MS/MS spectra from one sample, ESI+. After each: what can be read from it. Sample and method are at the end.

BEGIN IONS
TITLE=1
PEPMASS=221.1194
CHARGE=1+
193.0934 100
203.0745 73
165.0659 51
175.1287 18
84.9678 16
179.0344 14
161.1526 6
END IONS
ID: The ion is C13H17O3+. A better scan would help confirm this. Much of the strong signal is not assigned to this ion. Retention 8.0 min.

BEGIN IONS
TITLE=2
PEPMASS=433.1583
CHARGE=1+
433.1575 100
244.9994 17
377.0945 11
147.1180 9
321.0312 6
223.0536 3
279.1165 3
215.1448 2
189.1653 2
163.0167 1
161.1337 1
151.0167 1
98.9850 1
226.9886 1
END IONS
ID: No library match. Ranked ion formulas (unconfirmed): C19H31O7P2+ 0.16. Precursor loses C4H8 to 377.0945. By mass alone: 161.1337 C12H17+, 147.1180 C11H15+. Retention 4.7 min.

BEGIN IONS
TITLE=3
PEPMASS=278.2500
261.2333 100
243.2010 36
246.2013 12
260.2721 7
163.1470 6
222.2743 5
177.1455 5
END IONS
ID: The ion is C18H32NO+. A better scan would help confirm this. Much of the strong signal is not assigned to this ion. Retention 4.5 min.

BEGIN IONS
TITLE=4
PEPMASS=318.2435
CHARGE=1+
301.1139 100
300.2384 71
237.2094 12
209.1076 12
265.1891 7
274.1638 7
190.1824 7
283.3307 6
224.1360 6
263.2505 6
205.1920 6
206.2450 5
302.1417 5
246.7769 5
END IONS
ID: The ion is C18H33NNaO2+. This ion alone may not settle the call. Retention 7.6 min.

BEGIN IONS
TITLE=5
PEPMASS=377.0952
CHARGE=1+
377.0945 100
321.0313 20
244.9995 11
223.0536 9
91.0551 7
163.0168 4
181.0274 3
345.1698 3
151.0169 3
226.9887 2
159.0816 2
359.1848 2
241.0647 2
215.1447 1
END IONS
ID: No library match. No formula scored well. Precursor loses C4H8 to 321.0313. By mass alone: 91.0551 C7H7+. Possible markers: 91.0551 (benzyl or tropylium). Retention 5.0 min.

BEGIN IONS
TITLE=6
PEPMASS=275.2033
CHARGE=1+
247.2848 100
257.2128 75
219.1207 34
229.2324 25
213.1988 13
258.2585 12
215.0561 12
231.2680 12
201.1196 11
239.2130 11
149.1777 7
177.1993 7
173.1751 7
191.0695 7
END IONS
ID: The ion is C18H27O2+. A better scan would help confirm this. Much of the strong signal is not assigned to this ion. Retention 6.6 min.

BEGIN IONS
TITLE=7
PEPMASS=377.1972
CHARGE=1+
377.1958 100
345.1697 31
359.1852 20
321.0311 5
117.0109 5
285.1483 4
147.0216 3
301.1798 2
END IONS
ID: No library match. Ranked ion formulas (unconfirmed): C19H30NaO6+ 0.15. Precursor loses H2O to 359.1852, CH4O to 345.1697. Retention 6.4 min.

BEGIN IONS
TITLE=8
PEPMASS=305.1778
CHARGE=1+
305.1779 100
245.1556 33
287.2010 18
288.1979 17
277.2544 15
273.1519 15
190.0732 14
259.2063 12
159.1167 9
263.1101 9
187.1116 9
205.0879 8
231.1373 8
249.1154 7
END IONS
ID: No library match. No formula scored well. Precursor loses CH4O to 273.1519, C4H8 to 249.1154, C2H4O2 to 245.1556. Retention 7.9 min.

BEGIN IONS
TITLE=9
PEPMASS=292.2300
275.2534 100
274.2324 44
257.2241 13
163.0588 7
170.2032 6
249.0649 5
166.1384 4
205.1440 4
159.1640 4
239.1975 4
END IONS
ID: The ion is C18H30NO2+. A better scan would help confirm this. Much of the strong signal is not assigned to this ion. Retention 4.1 min.

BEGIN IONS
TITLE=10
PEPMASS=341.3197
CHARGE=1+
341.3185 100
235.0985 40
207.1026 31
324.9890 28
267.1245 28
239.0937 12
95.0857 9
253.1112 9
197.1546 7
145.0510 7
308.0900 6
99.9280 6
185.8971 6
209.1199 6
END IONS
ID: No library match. No formula scored well. By mass alone: 95.0857 C7H11+. Retention 7.7 min.

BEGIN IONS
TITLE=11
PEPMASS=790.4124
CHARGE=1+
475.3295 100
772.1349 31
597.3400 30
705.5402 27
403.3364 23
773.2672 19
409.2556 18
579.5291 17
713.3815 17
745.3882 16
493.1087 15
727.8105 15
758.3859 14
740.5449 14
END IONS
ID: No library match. No formula scored well. Precursor loses CH4O to 758.3859, CH3NO to 745.3882. Retention 5.3 min.

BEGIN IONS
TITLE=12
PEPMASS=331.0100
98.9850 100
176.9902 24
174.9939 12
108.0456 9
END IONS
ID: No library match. Ranked ion formulas (unconfirmed): C9H8N4O8P+ 0.24. By mass alone: 108.0456 C6H6NO+. Retention 4.2 min.

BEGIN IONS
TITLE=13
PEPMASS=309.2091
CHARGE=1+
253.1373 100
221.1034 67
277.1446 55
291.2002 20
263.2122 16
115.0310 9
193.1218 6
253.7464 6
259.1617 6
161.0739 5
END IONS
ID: The ion is C18H29O4+. A better scan would help confirm this. Much of the strong signal is not assigned to this ion. Retention 7.9 min.

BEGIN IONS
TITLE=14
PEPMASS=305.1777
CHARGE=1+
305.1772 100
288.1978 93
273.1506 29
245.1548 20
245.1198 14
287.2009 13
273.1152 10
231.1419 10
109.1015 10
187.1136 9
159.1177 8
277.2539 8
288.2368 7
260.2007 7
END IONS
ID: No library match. No formula scored well. Precursor loses CH4O to 273.1506, C2H4O2 to 245.1548. By mass alone: 159.1177 C12H15+, 109.1015 C8H13+. Retention 6.9 min.

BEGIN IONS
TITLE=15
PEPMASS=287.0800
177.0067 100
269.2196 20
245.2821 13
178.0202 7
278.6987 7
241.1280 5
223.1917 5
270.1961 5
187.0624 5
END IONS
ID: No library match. Ranked ion formulas (unconfirmed): C13H11N4O4+ 0.13. Retention 5.0 min.

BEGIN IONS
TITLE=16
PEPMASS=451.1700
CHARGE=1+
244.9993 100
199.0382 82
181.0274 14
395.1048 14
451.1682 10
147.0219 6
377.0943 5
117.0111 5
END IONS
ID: Tentative composition C19H33O8P2+. Retention 4.6 min.
Fragment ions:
- 451.1682 precursor
- 395.1048 C15H25O8P2+ (C4H8 lost)
- 377.0943 C15H23O7P2+ (C4H10O lost)
- 244.9993 C5H11O7P2+
- 181.0274 C5H10O5P+
- 147.0219 C5H8O3P+

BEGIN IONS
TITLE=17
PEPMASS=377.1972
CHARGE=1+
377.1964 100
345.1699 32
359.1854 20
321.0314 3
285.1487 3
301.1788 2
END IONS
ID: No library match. Ranked ion formulas (unconfirmed): C19H30NaO6+ 0.55. Top candidate: [M+Na]+ of C19H30O6. Under C19H30NaO6+: main product ions: 359.1854 C19H28NaO5+, 345.1699 C18H26NaO5+, 301.1788 C17H26NaO3+, 285.1487 C16H22NaO3+. Precursor loses H2O to 359.1854, CH4O to 345.1699. Retention 7.7 min.

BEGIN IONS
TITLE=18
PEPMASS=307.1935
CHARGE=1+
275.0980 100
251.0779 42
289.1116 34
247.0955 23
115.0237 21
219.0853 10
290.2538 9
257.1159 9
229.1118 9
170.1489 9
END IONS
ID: The ion is C18H27O4+. A better scan would help confirm this. Much of the strong signal is not assigned to this ion. Retention 6.7 min.

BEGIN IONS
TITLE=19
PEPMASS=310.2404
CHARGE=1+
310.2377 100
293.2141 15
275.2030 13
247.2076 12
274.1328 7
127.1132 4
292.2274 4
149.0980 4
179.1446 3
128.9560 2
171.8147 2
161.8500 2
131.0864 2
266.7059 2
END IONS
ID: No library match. Ranked ion formulas (unconfirmed): C18H32NO3+ 0.95. Under C18H32NO3+: peaks explained: 293.2141 C18H29O3+, 275.2030 C18H27O2+, 247.2076 C17H27O+, 179.1446 C12H19O+, 149.0980 C10H13O+, 131.0864 C10H11+, 127.1132 C8H15O+. Precursor loses NH3 to 293.2141, H2O + NH3 to 275.2030. Retention 7.7 min.

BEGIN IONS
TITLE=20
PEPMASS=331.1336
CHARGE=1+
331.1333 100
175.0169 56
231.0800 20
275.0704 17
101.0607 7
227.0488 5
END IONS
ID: Tentative composition C15H24O6P+. Retention 5.1 min.
Fragment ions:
- 331.1333 precursor
- 275.0704 C11H16O6P+ (C4H8 lost)
- 231.0800 C10H16O4P+
- 227.0488 C10H12O4P+
- 175.0169 C6H8O4P+
- 101.0607 C5H9O2+
Ranked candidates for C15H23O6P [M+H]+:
- CCCCOP(=O)(OCC1(CO)COC1)Oc1ccccc1 (in silico) 15%
- something else 85%

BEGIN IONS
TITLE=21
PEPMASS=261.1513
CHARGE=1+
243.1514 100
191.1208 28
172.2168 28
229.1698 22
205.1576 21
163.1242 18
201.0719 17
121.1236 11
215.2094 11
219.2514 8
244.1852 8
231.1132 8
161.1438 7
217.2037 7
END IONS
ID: The ion is C16H21O3+. A better scan would help confirm this. Much of the strong signal is not assigned to this ion. Retention 5.8 min.

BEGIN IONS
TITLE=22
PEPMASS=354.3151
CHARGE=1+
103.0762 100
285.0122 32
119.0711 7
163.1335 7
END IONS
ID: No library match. No formula scored well. By mass alone: 119.0711 C5H11O3+, 103.0762 C5H11O2+. Retention 7.5 min.

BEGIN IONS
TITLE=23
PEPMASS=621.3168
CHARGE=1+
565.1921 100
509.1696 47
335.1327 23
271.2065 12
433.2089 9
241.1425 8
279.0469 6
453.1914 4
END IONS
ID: The ion is C33H51O7P2+. A better scan would help confirm this. Much of the strong signal is not assigned to this ion. Retention 6.2 min.

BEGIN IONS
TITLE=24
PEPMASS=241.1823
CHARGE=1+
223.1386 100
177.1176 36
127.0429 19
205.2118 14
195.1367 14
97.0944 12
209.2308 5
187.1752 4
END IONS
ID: The ion is C14H25O3+. A better scan would help confirm this. Much of the strong signal is not assigned to this ion. Retention 6.1 min.

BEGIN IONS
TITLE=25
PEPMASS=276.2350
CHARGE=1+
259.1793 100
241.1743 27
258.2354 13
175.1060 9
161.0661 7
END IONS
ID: The ion is C18H30NO+. A better scan would help confirm this. Much of the strong signal is not assigned to this ion. Retention 6.0 min.

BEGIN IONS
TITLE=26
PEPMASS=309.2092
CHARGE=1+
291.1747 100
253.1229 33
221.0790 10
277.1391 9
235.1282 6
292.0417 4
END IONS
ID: The ion is C18H29O4+. A better scan would help confirm this. Much of the strong signal is not assigned to this ion. Retention 6.1 min.

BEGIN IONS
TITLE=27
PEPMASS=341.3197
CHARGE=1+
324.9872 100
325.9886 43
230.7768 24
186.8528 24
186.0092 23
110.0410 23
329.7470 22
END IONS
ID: Tentative composition C20H41N2O2+. Retention 4.8 min.

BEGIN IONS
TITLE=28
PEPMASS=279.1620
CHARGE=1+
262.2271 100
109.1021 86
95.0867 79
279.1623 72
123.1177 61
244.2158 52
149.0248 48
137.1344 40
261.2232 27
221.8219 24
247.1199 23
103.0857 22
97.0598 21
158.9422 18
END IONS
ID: C16H23O4+; most likely C16H22O4 as [M+H]+. No structure assigned. Retention 4.3 min.
Fragment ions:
- 279.1623 precursor
- 149.0248 C8H5O3+
- 137.1344 C10H17+
- 123.1177 C9H15+
- 109.1021 C8H13+
- 95.0867 C7H11+
Ranked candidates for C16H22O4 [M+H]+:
- Dibutyl phthalate, CCCCOC(=O)c1ccccc1C(=O)OCCCC 14%
- Diisobutyl phthalate, CC(C)COC(=O)c1ccccc1C(=O)OCC(C)C 11%
- MEHP, CCCCC(CC)COC(=O)c1ccccc1C(=O)O 4%
- Octyl hydrogen phthalate, CCCCCCCCOC(=O)c1ccccc1C(=O)O 3%
- something else 68%

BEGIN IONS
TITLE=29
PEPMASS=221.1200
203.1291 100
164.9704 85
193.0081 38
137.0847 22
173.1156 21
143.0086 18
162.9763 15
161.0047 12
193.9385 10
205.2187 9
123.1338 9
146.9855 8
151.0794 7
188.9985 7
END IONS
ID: The ion is C13H17O3+. A better scan would help confirm this. Much of the strong signal is not assigned to this ion. Retention 6.3 min.

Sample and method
Organism: Mus musculus
Acquired on: LTQ Orbitrap Velos
Preparation in this study: Lipid extraction from about 2x10^5 dendritic cells; LC-MS in positive ion mode on an LTQ Orbitrap Velos.
This injection: method: lipidomics, positive mode, LTQ Orbitrap Velos; time: 8 h; treatment: West Nile virus wild type (WNV-NY); material: dendritic cells
Dataset: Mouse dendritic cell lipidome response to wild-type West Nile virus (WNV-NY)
